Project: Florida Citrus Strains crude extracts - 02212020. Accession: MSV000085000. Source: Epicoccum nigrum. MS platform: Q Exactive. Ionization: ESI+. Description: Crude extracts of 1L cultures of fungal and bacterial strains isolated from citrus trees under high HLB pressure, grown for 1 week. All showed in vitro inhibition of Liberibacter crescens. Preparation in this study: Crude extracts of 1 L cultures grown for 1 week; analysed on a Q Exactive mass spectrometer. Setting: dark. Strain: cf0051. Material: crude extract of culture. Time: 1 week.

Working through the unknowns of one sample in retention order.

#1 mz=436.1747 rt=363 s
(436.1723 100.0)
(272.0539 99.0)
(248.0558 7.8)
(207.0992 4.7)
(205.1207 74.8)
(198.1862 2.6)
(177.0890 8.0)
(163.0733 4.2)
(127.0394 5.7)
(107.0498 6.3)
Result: Fragments with one fitting formula: 127.0394 C6H7O3+, 107.0498 C7H7O+. Tentative formulas, best first: C23H27NNaO6+ (79% of fragment height).

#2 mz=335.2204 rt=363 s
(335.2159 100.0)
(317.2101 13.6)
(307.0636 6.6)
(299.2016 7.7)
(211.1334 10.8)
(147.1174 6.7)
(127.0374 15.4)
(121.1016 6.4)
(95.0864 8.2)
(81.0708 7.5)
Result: Losses from the precursor: H2O to 317.2101. Fragments with one fitting formula: 147.1174 C11H15+, 121.1016 C9H13+, 95.0864 C7H11+, 81.0708 C6H9+. Tentative formulas, best first: C18H32NaO4+ (90% of fragment height).

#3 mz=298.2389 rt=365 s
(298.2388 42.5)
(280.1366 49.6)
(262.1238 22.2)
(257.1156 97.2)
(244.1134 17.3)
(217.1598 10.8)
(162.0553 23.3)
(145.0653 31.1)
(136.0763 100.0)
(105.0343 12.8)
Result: Main product ions: 145.0653 C10H9O+, 136.0763 C8H10NO+, 105.0343 C7H5O+. Ion formula C17H32NO3+; adduct and structure open.

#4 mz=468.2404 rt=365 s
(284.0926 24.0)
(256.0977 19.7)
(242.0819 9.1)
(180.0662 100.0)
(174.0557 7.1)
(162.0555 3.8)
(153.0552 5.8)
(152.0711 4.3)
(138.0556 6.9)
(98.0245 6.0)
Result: Best ion formula, uncertain: C27H34NO6+. A better scan would help confirm this.

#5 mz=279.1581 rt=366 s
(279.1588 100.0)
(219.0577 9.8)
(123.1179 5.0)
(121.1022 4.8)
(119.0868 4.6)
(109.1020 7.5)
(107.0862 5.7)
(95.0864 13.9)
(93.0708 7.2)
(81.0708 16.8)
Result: Main product ions: 123.1179 C9H15+, 109.1020 C8H13+, 107.0862 C8H11+, 95.0864 C7H11+, 93.0708 C7H9+, 81.0708 C6H9+. Ion C14H24NaO4+, likely [M+Na]+ of C14H24O4; structure open.

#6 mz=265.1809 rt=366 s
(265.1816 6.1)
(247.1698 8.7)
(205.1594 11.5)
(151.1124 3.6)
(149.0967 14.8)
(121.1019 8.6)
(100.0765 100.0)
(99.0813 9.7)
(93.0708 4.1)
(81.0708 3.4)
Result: Losses from the precursor: C2H4O2 to 205.1594. Fragment formulas: 205.1594 C14H21O+, 149.0967 C10H13O+. Best ion formula, uncertain: C16H25O3+. Some main peaks are unassigned, so the spectrum may be mixed.

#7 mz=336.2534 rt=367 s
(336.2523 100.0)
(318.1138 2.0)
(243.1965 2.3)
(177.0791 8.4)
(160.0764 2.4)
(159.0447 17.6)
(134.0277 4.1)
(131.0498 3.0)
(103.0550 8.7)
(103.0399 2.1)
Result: Fragments with one fitting formula: 103.0550 C8H7+, 103.0399 C4H7O3+.

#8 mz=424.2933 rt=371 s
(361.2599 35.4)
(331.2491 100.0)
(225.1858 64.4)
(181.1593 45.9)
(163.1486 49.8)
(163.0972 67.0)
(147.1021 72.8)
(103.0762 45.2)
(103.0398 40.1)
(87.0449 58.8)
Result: Fragments with one fitting formula: 163.1486 C12H19+, 147.1021 C7H15O3+, 103.0762 C5H11O2+, 103.0398 C4H7O3+, 87.0449 C4H7O2+. Tentative formulas, best first: C20H42NO8+ (96% of fragment height).
